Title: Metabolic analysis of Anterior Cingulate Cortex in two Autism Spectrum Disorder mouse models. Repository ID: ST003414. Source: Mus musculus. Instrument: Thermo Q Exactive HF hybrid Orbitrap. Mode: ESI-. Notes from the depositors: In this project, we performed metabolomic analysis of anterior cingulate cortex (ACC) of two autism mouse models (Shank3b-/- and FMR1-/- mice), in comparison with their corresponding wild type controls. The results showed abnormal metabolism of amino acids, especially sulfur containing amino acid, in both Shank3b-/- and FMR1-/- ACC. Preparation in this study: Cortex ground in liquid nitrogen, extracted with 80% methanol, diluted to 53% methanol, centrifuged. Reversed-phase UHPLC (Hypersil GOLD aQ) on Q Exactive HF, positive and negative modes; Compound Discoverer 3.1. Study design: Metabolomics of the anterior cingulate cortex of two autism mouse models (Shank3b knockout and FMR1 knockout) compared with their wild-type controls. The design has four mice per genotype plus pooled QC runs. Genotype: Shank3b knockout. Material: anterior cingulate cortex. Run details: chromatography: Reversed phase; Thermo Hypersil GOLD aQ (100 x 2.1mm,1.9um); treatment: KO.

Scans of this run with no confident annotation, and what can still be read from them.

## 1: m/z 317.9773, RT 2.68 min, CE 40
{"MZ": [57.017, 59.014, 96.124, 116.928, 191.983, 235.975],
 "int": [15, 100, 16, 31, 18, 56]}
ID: Likely inorganic or metal-containing ion.

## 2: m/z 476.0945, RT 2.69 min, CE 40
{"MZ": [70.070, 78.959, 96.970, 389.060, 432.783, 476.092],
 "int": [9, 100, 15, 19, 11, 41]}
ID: Likely inorganic or metal-containing ion.

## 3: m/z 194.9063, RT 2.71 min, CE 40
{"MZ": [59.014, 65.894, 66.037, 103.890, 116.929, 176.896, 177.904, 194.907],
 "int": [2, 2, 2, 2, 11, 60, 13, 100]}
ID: Likely inorganic or metal-containing ion.

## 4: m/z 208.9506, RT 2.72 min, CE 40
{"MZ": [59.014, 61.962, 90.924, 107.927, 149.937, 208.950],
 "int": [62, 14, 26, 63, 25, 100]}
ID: Likely inorganic or metal-containing ion.

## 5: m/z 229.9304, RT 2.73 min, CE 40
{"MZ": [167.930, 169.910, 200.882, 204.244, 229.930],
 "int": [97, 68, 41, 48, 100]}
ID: Likely inorganic or metal-containing ion.

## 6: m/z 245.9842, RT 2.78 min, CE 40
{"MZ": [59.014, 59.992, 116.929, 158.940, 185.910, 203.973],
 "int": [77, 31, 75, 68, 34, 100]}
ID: Likely inorganic or metal-containing ion.

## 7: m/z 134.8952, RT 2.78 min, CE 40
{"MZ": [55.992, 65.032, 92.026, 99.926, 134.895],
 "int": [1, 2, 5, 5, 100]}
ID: Likely inorganic or metal-containing ion. This scan alone may not settle the call.

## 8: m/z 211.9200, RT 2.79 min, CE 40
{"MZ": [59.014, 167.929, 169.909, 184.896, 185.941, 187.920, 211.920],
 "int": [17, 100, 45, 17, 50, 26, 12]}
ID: Likely inorganic or metal-containing ion.

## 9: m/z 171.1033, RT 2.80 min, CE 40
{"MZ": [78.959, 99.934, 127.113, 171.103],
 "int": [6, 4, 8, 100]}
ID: Ion formula C9H15O3-; adduct and structure open.

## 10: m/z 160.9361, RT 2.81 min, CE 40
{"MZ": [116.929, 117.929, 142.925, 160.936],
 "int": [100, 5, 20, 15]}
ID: Likely inorganic or metal-containing ion.

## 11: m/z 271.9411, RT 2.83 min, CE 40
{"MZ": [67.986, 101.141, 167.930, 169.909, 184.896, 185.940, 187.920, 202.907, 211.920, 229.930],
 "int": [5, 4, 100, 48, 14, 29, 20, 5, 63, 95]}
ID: Likely inorganic or metal-containing ion.

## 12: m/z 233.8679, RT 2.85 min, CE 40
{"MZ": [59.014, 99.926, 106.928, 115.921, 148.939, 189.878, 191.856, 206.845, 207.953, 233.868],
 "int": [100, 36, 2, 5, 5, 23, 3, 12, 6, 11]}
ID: Likely inorganic or metal-containing ion.

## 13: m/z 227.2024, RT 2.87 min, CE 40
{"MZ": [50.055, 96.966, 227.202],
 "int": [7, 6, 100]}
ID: Best ion formula, uncertain: C14H27O2-. This scan alone may not settle the call.

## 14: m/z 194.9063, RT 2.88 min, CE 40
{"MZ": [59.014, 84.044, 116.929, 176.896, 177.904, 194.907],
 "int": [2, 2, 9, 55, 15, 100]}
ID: Likely inorganic or metal-containing ion.

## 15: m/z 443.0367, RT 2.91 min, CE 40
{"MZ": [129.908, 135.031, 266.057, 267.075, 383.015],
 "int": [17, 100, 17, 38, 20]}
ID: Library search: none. No confident formula. Neutral losses: C2H4O2 to 383.015.

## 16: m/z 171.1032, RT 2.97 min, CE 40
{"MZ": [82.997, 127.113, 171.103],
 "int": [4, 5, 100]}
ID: Ion formula C9H15O3-; adduct and structure open. This scan alone may not settle the call.

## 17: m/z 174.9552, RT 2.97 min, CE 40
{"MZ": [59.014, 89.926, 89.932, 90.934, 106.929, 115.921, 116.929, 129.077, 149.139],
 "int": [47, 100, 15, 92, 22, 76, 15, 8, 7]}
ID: Likely inorganic or metal-containing ion.

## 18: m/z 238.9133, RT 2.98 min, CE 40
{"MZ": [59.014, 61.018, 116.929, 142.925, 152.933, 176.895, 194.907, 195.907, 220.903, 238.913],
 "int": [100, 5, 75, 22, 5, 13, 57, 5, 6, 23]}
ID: Likely inorganic or metal-containing ion. The spectrum may be mixed.

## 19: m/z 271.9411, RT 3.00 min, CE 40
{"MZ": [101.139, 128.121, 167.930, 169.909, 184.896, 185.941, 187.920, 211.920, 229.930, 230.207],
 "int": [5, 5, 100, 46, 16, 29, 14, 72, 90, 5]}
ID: Likely inorganic or metal-containing ion.

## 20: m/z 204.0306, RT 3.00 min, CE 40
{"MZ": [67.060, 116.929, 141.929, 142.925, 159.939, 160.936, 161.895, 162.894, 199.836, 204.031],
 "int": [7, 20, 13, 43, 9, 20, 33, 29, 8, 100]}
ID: Likely inorganic or metal-containing ion.

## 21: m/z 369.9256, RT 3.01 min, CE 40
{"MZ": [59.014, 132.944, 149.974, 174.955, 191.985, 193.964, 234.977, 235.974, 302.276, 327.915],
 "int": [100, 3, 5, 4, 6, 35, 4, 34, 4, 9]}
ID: Likely inorganic or metal-containing ion.

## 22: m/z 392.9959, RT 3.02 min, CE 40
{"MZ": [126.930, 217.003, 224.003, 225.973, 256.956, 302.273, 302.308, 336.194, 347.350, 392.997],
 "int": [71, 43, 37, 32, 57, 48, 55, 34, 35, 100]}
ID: Likely inorganic or metal-containing ion. This scan alone may not settle the call.

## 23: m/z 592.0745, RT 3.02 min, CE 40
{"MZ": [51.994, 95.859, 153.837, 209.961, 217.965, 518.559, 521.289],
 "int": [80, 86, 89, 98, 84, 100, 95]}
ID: Likely inorganic or metal-containing ion.

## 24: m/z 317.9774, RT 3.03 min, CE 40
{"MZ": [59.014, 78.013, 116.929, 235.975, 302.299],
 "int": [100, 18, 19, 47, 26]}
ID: Probably not a sample metabolite as such: salt cluster ion, C6H11NO8PNaK-.

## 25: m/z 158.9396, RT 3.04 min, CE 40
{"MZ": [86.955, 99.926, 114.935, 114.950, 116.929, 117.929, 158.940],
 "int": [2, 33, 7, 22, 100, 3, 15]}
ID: Likely inorganic or metal-containing ion.

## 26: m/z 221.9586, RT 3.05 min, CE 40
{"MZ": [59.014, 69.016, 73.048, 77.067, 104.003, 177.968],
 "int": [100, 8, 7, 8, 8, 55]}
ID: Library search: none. No confident formula. Neutral losses: CO2 to 177.968.

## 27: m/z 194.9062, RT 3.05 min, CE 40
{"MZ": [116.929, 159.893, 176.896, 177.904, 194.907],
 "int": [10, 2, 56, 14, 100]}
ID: Likely inorganic or metal-containing ion.

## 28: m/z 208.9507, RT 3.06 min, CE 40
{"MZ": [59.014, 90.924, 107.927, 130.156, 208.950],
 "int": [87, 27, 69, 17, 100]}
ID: Likely inorganic or metal-containing ion. This scan alone may not settle the call.

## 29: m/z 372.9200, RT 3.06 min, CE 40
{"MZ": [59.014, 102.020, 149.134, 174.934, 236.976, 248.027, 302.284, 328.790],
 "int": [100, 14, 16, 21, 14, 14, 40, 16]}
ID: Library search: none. No confident formula.

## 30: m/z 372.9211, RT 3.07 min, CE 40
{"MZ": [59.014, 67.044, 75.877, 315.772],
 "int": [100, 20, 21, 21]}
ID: Best ion formula, uncertain: C12H6BrO9-.

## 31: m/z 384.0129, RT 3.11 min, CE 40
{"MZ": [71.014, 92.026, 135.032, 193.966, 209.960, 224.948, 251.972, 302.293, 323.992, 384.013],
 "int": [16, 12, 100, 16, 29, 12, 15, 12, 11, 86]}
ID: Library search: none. No confident formula. Neutral losses: C2H4O2 to 323.992.

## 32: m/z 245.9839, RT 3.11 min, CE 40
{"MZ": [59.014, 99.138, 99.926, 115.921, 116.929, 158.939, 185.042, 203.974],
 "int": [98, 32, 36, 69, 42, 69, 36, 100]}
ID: Likely inorganic or metal-containing ion.

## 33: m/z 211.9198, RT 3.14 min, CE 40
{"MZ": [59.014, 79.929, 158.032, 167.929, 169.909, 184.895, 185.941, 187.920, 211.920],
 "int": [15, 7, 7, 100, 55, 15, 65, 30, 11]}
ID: Likely inorganic or metal-containing ion.

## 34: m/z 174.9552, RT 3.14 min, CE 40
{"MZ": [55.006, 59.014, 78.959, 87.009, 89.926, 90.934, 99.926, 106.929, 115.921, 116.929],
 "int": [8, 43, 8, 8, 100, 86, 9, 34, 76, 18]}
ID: Likely inorganic or metal-containing ion.
